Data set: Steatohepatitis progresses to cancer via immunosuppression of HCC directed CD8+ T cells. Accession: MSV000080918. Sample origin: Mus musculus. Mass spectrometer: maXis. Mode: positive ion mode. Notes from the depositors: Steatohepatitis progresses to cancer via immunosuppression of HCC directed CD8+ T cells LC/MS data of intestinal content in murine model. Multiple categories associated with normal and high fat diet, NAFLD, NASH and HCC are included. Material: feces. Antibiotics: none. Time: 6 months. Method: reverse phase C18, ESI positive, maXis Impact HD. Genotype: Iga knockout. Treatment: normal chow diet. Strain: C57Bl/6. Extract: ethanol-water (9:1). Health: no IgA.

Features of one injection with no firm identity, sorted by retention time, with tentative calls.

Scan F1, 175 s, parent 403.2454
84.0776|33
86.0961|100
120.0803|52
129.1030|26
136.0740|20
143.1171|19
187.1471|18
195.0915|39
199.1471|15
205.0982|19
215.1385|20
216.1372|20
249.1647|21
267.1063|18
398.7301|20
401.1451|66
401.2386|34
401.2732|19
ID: Low-mass fragments fit 129.1030 C6H13N2O+, 120.0803 C8H10N+, 86.0961 C5H12N+.

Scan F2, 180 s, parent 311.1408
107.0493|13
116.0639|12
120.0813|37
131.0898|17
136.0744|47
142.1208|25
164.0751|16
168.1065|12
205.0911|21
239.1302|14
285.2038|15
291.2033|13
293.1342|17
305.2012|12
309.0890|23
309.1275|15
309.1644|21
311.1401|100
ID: The ion is C18H19N2O3+. This scan alone may not settle the call.

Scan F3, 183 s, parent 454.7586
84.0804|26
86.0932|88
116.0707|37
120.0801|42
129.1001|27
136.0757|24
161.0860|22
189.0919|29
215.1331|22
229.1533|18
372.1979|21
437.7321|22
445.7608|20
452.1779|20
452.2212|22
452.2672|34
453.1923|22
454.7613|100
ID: Neutral losses: NH3 to 437.7321. Low-mass fragments fit 116.0707 C5H10NO2+, 84.0804 C5H10N+.

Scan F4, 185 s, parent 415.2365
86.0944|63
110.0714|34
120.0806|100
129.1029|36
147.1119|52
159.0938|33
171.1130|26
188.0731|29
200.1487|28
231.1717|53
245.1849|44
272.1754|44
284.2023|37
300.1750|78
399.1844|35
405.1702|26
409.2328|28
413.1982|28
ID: Low-mass fragments fit 129.1029 C6H13N2O+, 120.0806 C8H10N+, 110.0714 C5H8N3+.

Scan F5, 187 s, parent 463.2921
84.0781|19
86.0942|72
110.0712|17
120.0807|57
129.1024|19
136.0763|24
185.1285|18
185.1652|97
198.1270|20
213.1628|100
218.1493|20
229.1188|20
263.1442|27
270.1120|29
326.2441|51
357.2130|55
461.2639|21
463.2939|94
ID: Low-mass fragments fit 136.0763 C8H10NO+, 120.0807 C8H10N+, 110.0712 C5H8N3+.

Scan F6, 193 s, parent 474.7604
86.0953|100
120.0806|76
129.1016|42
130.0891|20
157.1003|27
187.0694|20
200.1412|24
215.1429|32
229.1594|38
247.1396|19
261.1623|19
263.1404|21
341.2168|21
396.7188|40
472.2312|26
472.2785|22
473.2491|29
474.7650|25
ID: Low-mass fragments fit 120.0806 C8H10N+.

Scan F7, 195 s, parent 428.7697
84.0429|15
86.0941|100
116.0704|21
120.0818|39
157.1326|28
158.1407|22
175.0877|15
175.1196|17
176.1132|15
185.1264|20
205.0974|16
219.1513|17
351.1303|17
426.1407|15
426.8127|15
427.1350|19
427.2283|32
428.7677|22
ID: Low-mass fragments fit 120.0818 C8H10N+, 116.0704 C5H10NO2+.

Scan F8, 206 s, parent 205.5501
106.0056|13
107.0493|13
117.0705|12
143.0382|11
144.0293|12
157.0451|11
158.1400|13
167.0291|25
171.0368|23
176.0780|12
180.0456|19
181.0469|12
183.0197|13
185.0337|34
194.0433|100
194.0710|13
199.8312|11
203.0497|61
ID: Not annotated.

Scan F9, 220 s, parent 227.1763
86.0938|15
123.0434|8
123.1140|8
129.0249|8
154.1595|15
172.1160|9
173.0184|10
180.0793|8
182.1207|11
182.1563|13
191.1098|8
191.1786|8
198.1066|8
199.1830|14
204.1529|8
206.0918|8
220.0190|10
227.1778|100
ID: Low-mass fragments fit 154.1595 C10H20N+.

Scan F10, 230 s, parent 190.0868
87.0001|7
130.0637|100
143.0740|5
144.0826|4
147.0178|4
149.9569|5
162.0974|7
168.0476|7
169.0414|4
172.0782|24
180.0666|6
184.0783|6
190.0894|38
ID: The ion is C11H12NO2+.

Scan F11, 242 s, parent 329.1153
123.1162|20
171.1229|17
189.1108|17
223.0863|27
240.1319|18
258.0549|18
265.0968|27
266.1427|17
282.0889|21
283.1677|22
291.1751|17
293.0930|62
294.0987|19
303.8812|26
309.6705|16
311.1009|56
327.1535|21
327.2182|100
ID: Neutral losses: 2 H2O to 293.0930. Low-mass fragments fit 123.1162 C9H15+.

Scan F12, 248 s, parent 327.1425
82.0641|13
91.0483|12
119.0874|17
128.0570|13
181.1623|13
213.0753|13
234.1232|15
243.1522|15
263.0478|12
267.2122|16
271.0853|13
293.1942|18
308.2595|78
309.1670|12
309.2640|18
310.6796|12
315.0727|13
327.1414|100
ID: No annotation.

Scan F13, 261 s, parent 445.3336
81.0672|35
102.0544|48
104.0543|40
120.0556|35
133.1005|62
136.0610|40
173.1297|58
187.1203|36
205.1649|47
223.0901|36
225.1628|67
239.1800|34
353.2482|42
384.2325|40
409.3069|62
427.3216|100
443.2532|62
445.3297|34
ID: Ion formula probably C28H45O4+. Much of the strong signal is not assigned to this ion.

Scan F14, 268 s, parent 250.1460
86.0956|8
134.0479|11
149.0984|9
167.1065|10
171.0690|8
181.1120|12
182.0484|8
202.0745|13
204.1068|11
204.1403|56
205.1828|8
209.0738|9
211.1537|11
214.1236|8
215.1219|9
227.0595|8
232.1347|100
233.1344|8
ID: Neutral losses: H2O to 232.1347, CH2O2 to 204.1403.

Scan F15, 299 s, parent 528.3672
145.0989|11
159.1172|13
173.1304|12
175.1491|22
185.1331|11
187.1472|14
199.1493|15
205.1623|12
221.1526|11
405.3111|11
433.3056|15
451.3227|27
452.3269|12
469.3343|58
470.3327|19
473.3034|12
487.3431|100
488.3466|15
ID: Low-mass fragments fit 159.1172 C12H15+.

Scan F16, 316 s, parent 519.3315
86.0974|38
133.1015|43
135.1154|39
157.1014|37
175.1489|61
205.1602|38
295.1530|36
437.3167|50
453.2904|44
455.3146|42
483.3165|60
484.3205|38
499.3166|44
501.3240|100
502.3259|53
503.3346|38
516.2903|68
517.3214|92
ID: Neutral losses: CH2O2 + H2O to 455.3146. Low-mass fragments fit 157.1014 C12H13+, 133.1015 C10H13+, 86.0974 C5H12N+.

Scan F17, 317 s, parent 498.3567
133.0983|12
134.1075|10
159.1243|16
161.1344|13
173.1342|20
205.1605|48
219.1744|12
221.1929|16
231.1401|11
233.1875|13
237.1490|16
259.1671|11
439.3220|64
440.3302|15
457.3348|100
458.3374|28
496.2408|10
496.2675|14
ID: Ion formula probably C31H48NO4+. This ion alone may not settle the call.

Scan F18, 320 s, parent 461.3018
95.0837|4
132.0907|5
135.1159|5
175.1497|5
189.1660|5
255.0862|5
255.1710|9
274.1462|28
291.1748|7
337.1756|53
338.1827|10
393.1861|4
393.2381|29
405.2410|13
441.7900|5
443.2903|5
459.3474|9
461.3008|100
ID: Neutral losses: C5H8 to 393.2381.

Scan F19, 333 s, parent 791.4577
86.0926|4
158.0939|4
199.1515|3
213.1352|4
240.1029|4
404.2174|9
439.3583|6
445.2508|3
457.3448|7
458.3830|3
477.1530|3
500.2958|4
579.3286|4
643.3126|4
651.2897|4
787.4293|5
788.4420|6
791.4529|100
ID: The ion is C41H68NaO13+. This ion alone may not settle the call.

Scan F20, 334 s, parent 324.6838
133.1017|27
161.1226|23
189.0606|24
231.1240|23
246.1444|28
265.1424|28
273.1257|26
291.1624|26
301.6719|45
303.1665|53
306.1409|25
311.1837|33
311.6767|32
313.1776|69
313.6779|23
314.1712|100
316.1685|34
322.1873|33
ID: Unknown.

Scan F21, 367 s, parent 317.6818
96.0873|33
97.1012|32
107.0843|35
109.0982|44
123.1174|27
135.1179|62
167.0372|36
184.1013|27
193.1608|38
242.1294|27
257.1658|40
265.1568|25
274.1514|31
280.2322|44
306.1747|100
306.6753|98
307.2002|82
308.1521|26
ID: Low-mass fragments fit 97.1012 C7H13+.

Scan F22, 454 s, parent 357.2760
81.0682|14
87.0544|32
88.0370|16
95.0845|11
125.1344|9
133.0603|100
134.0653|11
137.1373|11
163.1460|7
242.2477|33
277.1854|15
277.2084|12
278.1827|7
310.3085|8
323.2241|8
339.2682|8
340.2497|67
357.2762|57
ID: Likely formula C19H36N2O4 ([M+H]+, ion C19H37N2O4+).
Assigned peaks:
357.2762: precursor
340.2497: C19H34NO4+ (NH3 lost)
242.2477: C15H32NO+
133.0603: C4H9N2O3+

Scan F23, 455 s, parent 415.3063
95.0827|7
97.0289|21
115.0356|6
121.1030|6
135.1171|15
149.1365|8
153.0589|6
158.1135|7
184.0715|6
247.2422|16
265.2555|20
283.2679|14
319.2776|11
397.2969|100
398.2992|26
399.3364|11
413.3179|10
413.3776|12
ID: Ion formula probably C23H43O6+.
Assigned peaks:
397.2969: C23H41O5+ (H2O lost)
247.2422: C18H31+
135.1171: C10H15+
97.0289: C5H5O2+

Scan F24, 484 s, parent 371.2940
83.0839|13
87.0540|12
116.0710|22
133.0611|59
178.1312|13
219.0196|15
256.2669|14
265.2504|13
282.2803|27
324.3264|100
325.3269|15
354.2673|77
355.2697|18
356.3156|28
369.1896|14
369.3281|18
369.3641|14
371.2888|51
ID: Neutral losses: NH3 to 354.2673. Low-mass fragments fit 116.0710 C5H10NO2+.

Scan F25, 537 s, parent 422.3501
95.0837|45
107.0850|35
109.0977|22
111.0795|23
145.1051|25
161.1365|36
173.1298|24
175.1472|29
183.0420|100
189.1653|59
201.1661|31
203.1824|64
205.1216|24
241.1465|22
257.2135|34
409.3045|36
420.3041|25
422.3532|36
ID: Low-mass fragments fit 107.0850 C8H11+.
